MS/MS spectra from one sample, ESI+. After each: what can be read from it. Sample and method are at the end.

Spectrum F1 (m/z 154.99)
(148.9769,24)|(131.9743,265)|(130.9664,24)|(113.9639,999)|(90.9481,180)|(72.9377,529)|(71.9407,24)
Reads as inorganic or metal-containing ion. (p = 0.80). It comes off at 297 s.

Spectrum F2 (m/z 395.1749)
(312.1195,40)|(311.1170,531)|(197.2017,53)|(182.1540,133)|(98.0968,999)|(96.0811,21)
Small ions: 98.0968 C6H12N+. It comes off at 297 s.

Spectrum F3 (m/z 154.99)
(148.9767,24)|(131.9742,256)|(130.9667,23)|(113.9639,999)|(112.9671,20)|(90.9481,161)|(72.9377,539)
Reads as inorganic or metal-containing ion. (p = 0.80). It comes off at 300 s.

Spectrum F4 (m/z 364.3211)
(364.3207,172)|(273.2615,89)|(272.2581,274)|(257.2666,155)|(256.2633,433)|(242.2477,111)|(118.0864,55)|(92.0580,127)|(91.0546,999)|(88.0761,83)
Small ions: 118.0864 C5H12NO2+, 91.0546 C7H7+, 88.0761 C4H10NO+. It comes off at 302 s.

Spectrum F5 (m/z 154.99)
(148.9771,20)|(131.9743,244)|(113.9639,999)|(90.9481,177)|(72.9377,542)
Reads as inorganic or metal-containing ion. (p = 0.80). It comes off at 304 s.

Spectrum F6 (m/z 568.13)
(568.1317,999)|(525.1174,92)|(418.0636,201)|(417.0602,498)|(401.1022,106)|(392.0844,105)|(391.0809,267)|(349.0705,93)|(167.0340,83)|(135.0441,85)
Best ion formula, uncertain: C32H23O10+. What was isolated is the M+1 isotope of that ion. (p = 0.68). It comes off at 304 s.

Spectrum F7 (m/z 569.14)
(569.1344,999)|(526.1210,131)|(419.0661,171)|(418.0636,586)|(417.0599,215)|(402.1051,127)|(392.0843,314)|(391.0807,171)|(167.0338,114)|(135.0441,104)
No confident match or formula. It comes off at 305 s.

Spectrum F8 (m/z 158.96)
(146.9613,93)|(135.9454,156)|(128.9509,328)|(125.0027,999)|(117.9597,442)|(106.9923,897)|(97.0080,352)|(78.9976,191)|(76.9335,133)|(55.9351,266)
Reads as calcium adduct ion (CaC4H2NO2Na+). (p = 0.69). It comes off at 305 s.

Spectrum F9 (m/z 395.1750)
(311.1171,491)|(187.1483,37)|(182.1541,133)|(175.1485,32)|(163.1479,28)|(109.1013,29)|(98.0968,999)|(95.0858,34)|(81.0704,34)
Small ions: 98.0968 C6H12N+. It comes off at 307 s.

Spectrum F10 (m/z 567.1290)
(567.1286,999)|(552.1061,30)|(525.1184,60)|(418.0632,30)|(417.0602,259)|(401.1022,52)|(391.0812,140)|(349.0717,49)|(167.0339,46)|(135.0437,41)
Not annotated. It comes off at 307 s.

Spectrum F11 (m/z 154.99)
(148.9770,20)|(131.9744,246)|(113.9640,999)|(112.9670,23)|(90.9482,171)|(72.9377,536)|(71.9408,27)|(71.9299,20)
Reads as inorganic or metal-containing ion. (p = 0.80). It comes off at 307 s.

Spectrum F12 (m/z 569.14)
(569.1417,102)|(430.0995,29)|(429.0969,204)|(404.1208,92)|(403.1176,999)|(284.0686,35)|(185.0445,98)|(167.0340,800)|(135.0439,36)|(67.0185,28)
No annotation. It comes off at 308 s.

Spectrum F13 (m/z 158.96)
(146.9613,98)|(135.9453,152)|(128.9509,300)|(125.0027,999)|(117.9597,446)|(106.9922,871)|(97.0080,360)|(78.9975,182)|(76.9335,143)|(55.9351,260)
Reads as calcium adduct ion (CaC4H2NO2Na+). (p = 0.69). It comes off at 308 s.

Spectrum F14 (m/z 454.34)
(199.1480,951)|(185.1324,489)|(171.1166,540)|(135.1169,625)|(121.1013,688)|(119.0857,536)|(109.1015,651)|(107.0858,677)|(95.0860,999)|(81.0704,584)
The ion is C30H45O3+. What was isolated is the M+1 isotope of that ion. (p = 0.94). It comes off at 309 s.

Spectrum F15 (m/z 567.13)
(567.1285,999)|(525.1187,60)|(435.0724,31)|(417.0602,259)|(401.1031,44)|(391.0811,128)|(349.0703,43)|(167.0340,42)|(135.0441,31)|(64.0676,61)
Unknown. It comes off at 310 s.

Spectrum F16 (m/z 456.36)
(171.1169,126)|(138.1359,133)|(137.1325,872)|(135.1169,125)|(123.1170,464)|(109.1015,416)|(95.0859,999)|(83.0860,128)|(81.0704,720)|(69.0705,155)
Small ions: 171.1169 C13H15+, 137.1325 C10H17+, 135.1169 C10H15+, 123.1170 C9H15+, 109.1015 C8H13+, 95.0859 C7H11+, 83.0860 C6H11+, 81.0704 C6H9+, 69.0705 C5H9+. It comes off at 311 s.

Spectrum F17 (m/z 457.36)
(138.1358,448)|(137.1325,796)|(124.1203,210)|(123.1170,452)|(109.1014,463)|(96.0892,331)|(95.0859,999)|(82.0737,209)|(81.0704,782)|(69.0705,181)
Small ions: 137.1325 C10H17+, 123.1170 C9H15+, 109.1014 C8H13+, 95.0859 C7H11+, 81.0704 C6H9+, 69.0705 C5H9+. It comes off at 312 s.

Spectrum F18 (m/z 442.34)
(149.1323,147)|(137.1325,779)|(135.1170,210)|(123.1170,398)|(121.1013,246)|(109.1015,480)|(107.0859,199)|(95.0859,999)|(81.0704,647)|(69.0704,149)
C29H45O3+; most likely C29H44O3 as [M+H]+. No structure assigned. What was isolated is the M+1 isotope of that ion. (p = 0.71). It comes off at 313 s.

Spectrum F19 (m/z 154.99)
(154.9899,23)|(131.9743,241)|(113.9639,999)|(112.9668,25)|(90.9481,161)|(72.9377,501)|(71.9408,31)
Reads as inorganic or metal-containing ion. (p = 0.80). It comes off at 313 s.

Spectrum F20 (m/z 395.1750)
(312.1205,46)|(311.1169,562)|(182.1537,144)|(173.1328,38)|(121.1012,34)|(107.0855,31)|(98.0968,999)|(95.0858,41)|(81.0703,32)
Small ions: 98.0968 C6H12N+. It comes off at 314 s.

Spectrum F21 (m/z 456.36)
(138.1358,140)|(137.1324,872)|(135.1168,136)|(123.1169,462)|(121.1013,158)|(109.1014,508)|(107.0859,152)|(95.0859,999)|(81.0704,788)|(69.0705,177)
Small ions: 137.1324 C10H17+, 135.1168 C10H15+, 123.1169 C9H15+, 109.1014 C8H13+, 107.0859 C8H11+, 95.0859 C7H11+, 81.0704 C6H9+, 69.0705 C5H9+. It comes off at 315 s.

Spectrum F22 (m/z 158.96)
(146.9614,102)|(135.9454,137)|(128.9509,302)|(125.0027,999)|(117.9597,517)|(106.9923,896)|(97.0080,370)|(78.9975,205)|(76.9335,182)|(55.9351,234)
Reads as calcium adduct ion (CaC4H2NO2Na+). (p = 0.69). It comes off at 315 s.

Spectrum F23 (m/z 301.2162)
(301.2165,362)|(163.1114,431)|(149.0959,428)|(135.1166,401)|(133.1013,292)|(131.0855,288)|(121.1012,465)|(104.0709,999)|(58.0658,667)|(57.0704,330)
Small ions: 149.0959 C10H13O+, 135.1166 C10H15+, 131.0855 C10H11+, 57.0704 C4H9+. It comes off at 315 s.

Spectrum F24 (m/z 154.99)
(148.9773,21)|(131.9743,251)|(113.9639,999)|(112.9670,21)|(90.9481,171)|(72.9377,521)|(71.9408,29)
Reads as inorganic or metal-containing ion. (p = 0.80). It comes off at 317 s.

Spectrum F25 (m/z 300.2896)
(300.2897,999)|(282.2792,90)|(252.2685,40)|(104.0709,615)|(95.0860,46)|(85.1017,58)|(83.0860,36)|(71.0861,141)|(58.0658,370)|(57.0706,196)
Small ions: 104.0709 C4H10NO2+, 95.0860 C7H11+, 85.1017 C6H13+, 83.0860 C6H11+, 71.0861 C5H11+. It comes off at 318 s.

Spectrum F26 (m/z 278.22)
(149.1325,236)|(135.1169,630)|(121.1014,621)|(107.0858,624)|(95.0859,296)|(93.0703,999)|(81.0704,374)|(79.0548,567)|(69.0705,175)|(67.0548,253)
Best ion formula, uncertain: C18H29O2+. What was isolated is the M+1 isotope of that ion. (p = 0.82). It comes off at 318 s.

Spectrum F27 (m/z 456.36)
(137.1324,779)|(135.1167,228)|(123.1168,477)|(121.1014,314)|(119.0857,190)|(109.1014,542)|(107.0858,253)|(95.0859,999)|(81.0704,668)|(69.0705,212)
Small ions: 137.1324 C10H17+, 135.1167 C10H15+, 123.1168 C9H15+, 119.0857 C9H11+, 109.1014 C8H13+, 107.0858 C8H11+, 95.0859 C7H11+, 81.0704 C6H9+, 69.0705 C5H9+. It comes off at 318 s.

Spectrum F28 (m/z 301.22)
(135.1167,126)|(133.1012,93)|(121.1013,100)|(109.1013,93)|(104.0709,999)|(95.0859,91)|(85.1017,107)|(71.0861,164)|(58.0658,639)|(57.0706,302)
Small ions: 109.1013 C8H13+, 104.0709 C4H10NO2+, 95.0859 C7H11+, 85.1017 C6H13+, 71.0861 C5H11+. It comes off at 319 s.

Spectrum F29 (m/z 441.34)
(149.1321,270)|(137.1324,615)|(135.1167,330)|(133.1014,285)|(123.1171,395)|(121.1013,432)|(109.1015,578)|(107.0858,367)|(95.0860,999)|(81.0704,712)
Small ions: 149.1321 C11H17+, 137.1324 C10H17+, 135.1167 C10H15+, 123.1171 C9H15+, 109.1015 C8H13+, 107.0858 C8H11+, 95.0860 C7H11+, 81.0704 C6H9+. It comes off at 319 s.

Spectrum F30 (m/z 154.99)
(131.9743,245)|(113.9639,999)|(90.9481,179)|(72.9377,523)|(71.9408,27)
Reads as inorganic or metal-containing ion. (p = 0.80). It comes off at 320 s.

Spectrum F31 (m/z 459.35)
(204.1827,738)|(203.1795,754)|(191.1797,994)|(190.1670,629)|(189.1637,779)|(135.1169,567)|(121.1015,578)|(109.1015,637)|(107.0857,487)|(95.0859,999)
Small ions: 135.1169 C10H15+, 109.1015 C8H13+, 107.0857 C8H11+, 95.0859 C7H11+. It comes off at 321 s.

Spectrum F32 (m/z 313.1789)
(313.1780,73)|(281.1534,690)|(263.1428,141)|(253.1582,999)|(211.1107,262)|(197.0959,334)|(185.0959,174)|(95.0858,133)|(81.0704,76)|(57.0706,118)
Small ions: 95.0858 C7H11+, 81.0704 C6H9+. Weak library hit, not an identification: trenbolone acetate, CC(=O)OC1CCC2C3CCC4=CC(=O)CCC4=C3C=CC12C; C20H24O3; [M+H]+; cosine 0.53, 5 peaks. It comes off at 323 s.

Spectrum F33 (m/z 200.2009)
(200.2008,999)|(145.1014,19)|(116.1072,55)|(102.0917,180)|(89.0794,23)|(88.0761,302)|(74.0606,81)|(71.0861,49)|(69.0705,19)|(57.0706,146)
Small ions: 116.1072 C6H14NO+, 102.0917 C5H12NO+, 88.0761 C4H10NO+, 74.0606 C3H8NO+, 71.0861 C5H11+, 69.0705 C5H9+. It comes off at 324 s.

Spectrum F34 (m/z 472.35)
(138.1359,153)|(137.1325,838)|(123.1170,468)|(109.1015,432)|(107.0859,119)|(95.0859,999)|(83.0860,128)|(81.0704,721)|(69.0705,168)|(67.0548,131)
The ion is C30H47O4+. What was isolated is the M+1 isotope of that ion. (p = 0.90). It comes off at 324 s.

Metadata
Source: Euphorbiaceae
Acquired on: Q-Exactive Plus
Preparation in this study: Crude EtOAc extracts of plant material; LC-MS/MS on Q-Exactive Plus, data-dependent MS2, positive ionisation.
Setting: New Caledonia
Method: Q-Exactive Plus, ddMS2, positive mode
Material: plant crude extract
Extract: ethyl acetate
Title: New Caledonian Euphorbiaceae part2
